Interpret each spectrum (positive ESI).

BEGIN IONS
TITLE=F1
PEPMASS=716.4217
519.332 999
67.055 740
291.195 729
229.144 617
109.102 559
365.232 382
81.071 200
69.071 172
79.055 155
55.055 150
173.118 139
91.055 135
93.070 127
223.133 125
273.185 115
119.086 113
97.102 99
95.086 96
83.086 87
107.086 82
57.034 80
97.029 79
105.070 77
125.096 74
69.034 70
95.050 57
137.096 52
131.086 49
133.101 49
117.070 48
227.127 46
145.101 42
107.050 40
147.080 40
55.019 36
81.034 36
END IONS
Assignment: Best ion formula, uncertain: C36H62NO13+. Estimated probability 0.63. CE 27.5.
Assigned peaks: 519.332 C30H47O7+ | 365.232 C21H33O5+ | 291.195 C18H27O3+ | 273.185 C18H25O2+ | 229.144 C12H21O4+ | 223.133 C13H19O3+ | 173.118 C9H17O3+ | 147.080 C10H11O+ | 145.101 C11H13+ | 137.096 C9H13O+ | 133.101 C10H13+ | 131.086 C10H11+ | 125.096 C8H13O+ | 119.086 C9H11+ | 117.070 C9H9+ | 109.102 C8H13+ | 107.086 C8H11+ | 107.050 C7H7O+ | 105.070 C8H9+ | 97.102 C7H13+ | 97.029 C5H5O2+ | 95.086 C7H11+ | 95.050 C6H7O+ | 93.070 C7H9+ | 91.055 C7H7+ | 83.086 C6H11+ | 81.071 C6H9+ | 79.055 C6H7+ | 69.071 C5H9+ | 69.034 C4H5O+ | 67.055 C5H7+ | 57.034 C3H5O+ | 55.055 C4H7+

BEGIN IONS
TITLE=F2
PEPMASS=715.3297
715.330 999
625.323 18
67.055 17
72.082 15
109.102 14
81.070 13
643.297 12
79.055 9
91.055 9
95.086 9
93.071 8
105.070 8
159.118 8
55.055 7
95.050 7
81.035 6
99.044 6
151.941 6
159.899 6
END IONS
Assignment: [M+Na]+ of C36H52O13; a weak lead is CC1OC(OC2C(CO)OC(OC3C=C4CCC5C(CCC6(C)C(c7ccc(=O)oc7)CCC56O)C4(C)CC3)C(O)C2O)C(O)C(O)C1O or something close to it. Estimated probability 0.51. CE 27.5.
Ranked candidates for C36H52O13 [M+Na]+: CC1OC(OC2C(CO)OC(OC3C=C4CCC5C(CCC6(C)C(c7ccc(=O)oc7)CCC56O)C4(C)CC3)C(O)C2O)C(O)C(O)C1O (0.51) | something else (0.49)
Assigned peaks: 715.330 C36H52NaO13+ precursor | 159.118 C12H15+ | 109.102 C8H13+ | 105.070 C8H9+ | 99.044 C5H7O2+ | 95.086 C7H11+ | 95.050 C6H7O+ | 93.071 C7H9+ | 91.055 C7H7+ | 81.070 C6H9+ | 81.035 C5H5O+ | 79.055 C6H7+ | 67.055 C5H7+ | 55.055 C4H7+

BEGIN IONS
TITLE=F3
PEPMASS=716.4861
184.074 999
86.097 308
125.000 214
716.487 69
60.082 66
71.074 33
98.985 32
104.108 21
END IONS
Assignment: Formula candidates: C38H71NO9P+, score 0.78. The first would be C38H70NO9P as [M+H]+. Assuming C38H71NO9P+: fragments: 184.074 C5H15NO4P+, 125.000 C2H6O4P+, 86.097 C5H12N+, 60.082 C3H10N+. CE 27.5.

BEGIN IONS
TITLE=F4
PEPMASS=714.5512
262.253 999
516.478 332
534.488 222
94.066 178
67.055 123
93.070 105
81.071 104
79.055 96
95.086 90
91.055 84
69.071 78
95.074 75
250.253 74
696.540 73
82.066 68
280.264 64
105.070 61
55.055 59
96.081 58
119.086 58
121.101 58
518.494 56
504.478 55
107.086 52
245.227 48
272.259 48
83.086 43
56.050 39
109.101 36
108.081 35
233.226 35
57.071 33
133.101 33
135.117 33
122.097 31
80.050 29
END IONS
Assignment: Tentatively the lipid HexCer 34:2;O3 (C40H75NO9, [M+H]+). Estimated probability 0.61. CE 27.5.
Assigned peaks: 696.540 C40H74NO8+ (loss of H2O) | 534.488 C34H64NO3+ | 518.494 C34H64NO2+ | 516.478 C34H62NO2+ | 504.478 C33H62NO2+ | 280.264 C18H34NO+ | 272.259 C16H34NO2+ | 262.253 C18H32N+ | 250.253 C17H32N+ | 245.227 C18H29+ | 121.101 C9H13+ | 119.086 C9H11+ | 107.086 C8H11+ | 105.070 C8H9+ | 96.081 C6H10N+ | 95.086 C7H11+ | 94.066 C6H8N+ | 93.070 C7H9+ | 91.055 C7H7+ | 83.086 C6H11+ | 82.066 C5H8N+ | 81.071 C6H9+ | 79.055 C6H7+ | 69.071 C5H9+ | 67.055 C5H7+ | 55.055 C4H7+

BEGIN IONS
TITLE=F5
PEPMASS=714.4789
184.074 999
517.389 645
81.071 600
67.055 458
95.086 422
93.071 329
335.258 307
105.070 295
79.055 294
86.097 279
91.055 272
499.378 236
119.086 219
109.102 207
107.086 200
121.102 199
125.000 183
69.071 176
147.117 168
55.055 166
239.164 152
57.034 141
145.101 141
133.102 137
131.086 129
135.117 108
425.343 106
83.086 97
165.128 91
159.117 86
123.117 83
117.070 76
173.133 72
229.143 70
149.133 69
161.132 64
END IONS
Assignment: By mass alone: 173.133 C13H17+, 165.128 C11H17O+, 161.132 C12H17+, 159.117 C12H15+, 149.133 C11H17+, 147.117 C11H15+, 145.101 C11H13+, 135.117 C10H15+, 133.102 C10H13+, 131.086 C10H11+, 123.117 C9H15+, 121.102 C9H13+, 119.086 C9H11+, 117.070 C9H9+, 109.102 C8H13+, 107.086 C8H11+, 105.070 C8H9+, 95.086 C7H11+, 93.071 C7H9+, 91.055 C7H7+, 86.097 C5H12N+, 83.086 C6H11+, 81.071 C6H9+, 79.055 C6H7+. Often a marker: 91.055 (benzyl or tropylium); isomers are possible. CE 27.5.

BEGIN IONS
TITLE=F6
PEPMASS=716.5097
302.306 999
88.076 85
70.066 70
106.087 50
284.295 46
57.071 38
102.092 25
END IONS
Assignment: Formula candidates: C42H70NO8+, score 0.82. The first would be C42H69NO8 as [M+H]+. Assuming C42H70NO8+: peaks explained: 302.306 C18H40NO2+, 284.295 C18H38NO+, 106.087 C4H12NO2+, 88.076 C4H10NO+, 70.066 C4H8N+. CE 27.5.

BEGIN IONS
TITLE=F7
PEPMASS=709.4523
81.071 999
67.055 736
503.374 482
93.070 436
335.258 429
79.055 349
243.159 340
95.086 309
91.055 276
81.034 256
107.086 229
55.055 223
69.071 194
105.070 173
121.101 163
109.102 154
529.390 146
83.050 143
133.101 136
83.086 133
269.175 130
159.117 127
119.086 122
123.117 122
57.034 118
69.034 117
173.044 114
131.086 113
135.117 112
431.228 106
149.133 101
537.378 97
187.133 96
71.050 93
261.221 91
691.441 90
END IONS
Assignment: Best ion formula, uncertain: C39H65O11+. Estimated probability 0.63. CE 27.5.
Assigned peaks: 691.441 C39H63O10+ (loss of H2O) | 537.378 C31H53O7+ | 529.390 C33H53O5+ | 503.374 C31H51O5+ | 431.228 C21H35O9+ | 335.258 C21H35O3+ | 269.175 C15H25O4+ | 261.221 C18H29O+ | 243.159 C13H23O4+ | 187.133 C10H19O3+ | 173.044 C7H9O5+ | 159.117 C12H15+ | 149.133 C11H17+ | 135.117 C10H15+ | 133.101 C10H13+ | 131.086 C10H11+ | 123.117 C9H15+ | 121.101 C9H13+ | 119.086 C9H11+ | 109.102 C8H13+ | 107.086 C8H11+ | 105.070 C8H9+ | 95.086 C7H11+ | 93.070 C7H9+ | 91.055 C7H7+ | 83.086 C6H11+ | 83.050 C5H7O+ | 81.071 C6H9+ | 81.034 C5H5O+ | 79.055 C6H7+ | 71.050 C4H7O+ | 69.071 C5H9+ | 69.034 C4H5O+ | 67.055 C5H7+ | 57.034 C3H5O+ | 55.055 C4H7+

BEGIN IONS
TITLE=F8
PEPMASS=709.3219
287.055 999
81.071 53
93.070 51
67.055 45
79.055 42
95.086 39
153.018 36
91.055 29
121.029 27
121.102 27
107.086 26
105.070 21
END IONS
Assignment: Best ion formula, uncertain: C39H49O12+. Estimated probability 0.83. CE 27.5.
Assigned peaks: 287.055 C15H11O6+ | 93.070 C7H9+ | 81.071 C6H9+ | 79.055 C6H7+ | 67.055 C5H7+

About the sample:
Species named by the depositors: Pleuropterus multiflorus
Acquired on: Q Exactive
Study: Reference metabolome of Pleuropterus multiflorus, several tissues, redundant spectra removed
